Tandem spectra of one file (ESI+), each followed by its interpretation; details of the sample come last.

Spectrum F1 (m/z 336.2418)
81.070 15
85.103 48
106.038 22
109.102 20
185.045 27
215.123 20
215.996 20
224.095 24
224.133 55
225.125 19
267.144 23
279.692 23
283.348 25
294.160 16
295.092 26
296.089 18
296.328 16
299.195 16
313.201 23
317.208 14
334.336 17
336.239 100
Small ions: 109.102 C8H13+, 81.070 C6H9+. tR 6.6 min.

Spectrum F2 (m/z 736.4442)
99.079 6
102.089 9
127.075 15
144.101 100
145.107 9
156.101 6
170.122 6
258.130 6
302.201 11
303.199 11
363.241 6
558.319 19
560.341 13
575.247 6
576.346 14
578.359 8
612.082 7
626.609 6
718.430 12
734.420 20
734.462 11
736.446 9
Losses from the precursor: H2O to 718.430. tR 3.3 min.

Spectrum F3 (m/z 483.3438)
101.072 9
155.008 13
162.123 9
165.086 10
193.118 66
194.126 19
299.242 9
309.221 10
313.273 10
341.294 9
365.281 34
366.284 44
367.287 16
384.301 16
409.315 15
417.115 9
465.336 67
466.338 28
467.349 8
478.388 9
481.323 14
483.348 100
Tentative formulas, best first: C26H47N2O6+ (74% of fragment height). If right, neutral C26H46N2O6, [M+H]+. If C26H47N2O6+: fragments: 465.336 C26H45N2O5+, 366.284 C18H40NO6+, 365.281 C21H37N2O3+, 341.294 C23H37N2+, 313.273 C19H37O3+, 193.118 C7H17N2O4+, 165.086 C5H13N2O4+, 155.008 C5H3N2O4+, 101.072 C4H9N2O+. Losses from the precursor: H2O to 465.336. tR 6.8 min.

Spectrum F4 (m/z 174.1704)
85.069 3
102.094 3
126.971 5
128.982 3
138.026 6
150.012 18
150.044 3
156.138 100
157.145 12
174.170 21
Losses from the precursor: NH3 to 157.145. tR 0.7 min.

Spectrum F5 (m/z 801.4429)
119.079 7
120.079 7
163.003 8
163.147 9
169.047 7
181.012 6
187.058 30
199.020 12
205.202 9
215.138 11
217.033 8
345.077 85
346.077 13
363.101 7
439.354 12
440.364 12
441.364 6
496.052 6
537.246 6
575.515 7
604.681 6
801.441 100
Ion C42H66NaO13+, likely [M+Na]+ of C42H66O13; structure open. tR 5.2 min.
Structure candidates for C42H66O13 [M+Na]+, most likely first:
CC1OC(OC2C(O)C(OC3CCC4(C)C(CCC5(C)C4CC=C4C6CC(C)(C)CCC6(C(=O)O)CCC45C)C3(C)C)OC(C(=O)O)C2O)C(O)C(O)C1O 0.21
CC1OC(OC2C(C(=O)O)OC(OC3CCC4(C)C(CCC5(C)C4CC=C4C6CC(C)(C)CCC6(C(=O)O)CCC45C)C3(C)C)C(O)C2O)C(O)C(O)C1O 0.04
something else 0.75
Peaks:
169.047: C6H10NaO4+
187.058: C6H12NaO5+
199.020: C6H8NaO6+
537.246: C29H38NaO8+
801.441: precursor

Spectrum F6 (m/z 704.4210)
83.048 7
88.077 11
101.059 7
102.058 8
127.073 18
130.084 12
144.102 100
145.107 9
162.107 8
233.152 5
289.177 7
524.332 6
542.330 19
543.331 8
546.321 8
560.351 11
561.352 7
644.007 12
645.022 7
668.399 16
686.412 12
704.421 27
Best ion formula, uncertain: C35H62NO13+. tR 3.4 min.
Peaks:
83.048: C5H7O+
88.077: C4H10NO+
101.059: C5H9O2+
144.102: C7H14NO2+
542.330: C28H48NO9+ (loss of C7H14O4)
543.331: C32H47O7+ (loss of C3H15NO6)
668.399: C35H58NO11+ (loss of 2 H2O)
686.412: C35H60NO12+ (loss of H2O)
704.421: precursor

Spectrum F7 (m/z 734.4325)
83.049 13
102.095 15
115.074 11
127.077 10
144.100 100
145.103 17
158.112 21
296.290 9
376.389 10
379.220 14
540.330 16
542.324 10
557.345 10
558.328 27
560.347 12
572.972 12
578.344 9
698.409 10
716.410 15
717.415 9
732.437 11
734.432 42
Best ion formula, uncertain: C36H64NO14+. Much of the strong signal is not assigned to this ion. tR 3.4 min.

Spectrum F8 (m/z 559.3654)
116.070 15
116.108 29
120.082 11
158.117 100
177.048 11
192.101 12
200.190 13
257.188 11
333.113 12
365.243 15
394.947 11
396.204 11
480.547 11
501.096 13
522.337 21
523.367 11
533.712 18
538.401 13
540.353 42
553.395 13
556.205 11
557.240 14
Small ions: 116.070 C5H10NO2+. tR 3.4 min.

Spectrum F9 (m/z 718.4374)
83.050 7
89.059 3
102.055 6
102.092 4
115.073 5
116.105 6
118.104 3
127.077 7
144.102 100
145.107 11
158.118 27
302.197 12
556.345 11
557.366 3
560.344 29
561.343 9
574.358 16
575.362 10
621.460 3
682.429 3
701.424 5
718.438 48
Ion C36H64NO13+, likely [M+H]+ of C36H63NO13; structure open. Class: Organooxygen compounds. tR 3.4 min.
Peaks:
83.050: C5H7O+
102.055: C4H8NO2+
102.092: C5H12NO+
144.102: C7H14NO2+
158.118: C8H16NO2+
302.197: C15H28NO5+
560.344: C28H50NO10+ (loss of C8H14O3)
574.358: C29H52NO10+ (loss of C7H12O3)
718.438: precursor

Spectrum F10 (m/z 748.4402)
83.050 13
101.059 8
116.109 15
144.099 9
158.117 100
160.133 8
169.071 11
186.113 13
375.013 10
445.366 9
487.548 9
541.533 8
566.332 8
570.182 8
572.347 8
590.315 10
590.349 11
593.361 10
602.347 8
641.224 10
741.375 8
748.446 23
Tentative formulas, best first: C44H62NO9+ (68% of fragment height). Small ions: 83.050 C5H7O+. tR 3.3 min.

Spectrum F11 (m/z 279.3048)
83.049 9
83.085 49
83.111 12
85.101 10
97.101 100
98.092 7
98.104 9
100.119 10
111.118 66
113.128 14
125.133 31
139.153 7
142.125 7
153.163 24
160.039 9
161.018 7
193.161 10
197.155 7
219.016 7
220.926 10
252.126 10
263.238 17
Tentative formulas, best first: C20H39+ (47% of fragment height). If C20H39+: fragment formulas: 153.163 C11H21+, 125.133 C9H17+, 111.118 C8H15+, 97.101 C7H13+, 85.101 C6H13+, 83.085 C6H11+. tR 7.1 min.

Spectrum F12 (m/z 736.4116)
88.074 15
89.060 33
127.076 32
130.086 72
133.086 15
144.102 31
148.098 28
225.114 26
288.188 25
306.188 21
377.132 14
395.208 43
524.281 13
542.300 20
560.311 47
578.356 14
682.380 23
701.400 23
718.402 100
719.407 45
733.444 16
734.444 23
Tentative formulas, best first: C35H62NO15+ (84% of fragment height). If right, neutral C35H61NO15, [M+H]+. If C35H62NO15+: fragment formulas: 718.402 C35H60NO14+, 682.380 C35H56NO12+, 578.356 C28H52NO11+, 560.311 C27H46NO11+, 542.300 C27H44NO10+, 395.208 C21H31O7+, 377.132 C30H17+, 225.114 C12H17O4+, 148.098 C6H14NO3+, 144.102 C7H14NO2+, 133.086 C6H13O3+, 130.086 C6H12NO2+, 127.076 C7H11O2+, 89.060 C4H9O2+. Losses from the precursor: H2O to 718.402, 3 H2O to 682.380. tR 2.9 min.

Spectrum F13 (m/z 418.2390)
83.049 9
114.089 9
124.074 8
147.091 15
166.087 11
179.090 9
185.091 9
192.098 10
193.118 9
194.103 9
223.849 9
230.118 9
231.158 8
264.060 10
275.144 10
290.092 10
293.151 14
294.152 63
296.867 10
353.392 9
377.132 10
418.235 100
Best ion formula, uncertain: C23H28N7O+. This scan alone may not settle the call. tR 3.0 min.

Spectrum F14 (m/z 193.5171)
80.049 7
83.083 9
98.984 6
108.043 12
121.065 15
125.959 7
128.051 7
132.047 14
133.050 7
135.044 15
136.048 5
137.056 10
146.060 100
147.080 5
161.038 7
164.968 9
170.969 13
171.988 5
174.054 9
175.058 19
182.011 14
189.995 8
No confident match or formula. tR 2.2 min.

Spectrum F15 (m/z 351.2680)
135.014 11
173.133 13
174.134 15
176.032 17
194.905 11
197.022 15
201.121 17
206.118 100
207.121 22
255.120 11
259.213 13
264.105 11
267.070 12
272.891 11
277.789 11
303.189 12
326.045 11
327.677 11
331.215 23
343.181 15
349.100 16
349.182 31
Small ions: 174.134 C6H16N5O+, 173.133 C13H17+. tR 2.1 min.

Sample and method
Organism: Homo sapiens
Instrument: impact
Method: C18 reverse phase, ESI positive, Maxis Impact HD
Extract: ethanol-water (9:1)
Clinical group: healthy
Material: feces
Time: day 18
Study: Malawi Legume Study
Tags: Stool, metabolomics
MassIVE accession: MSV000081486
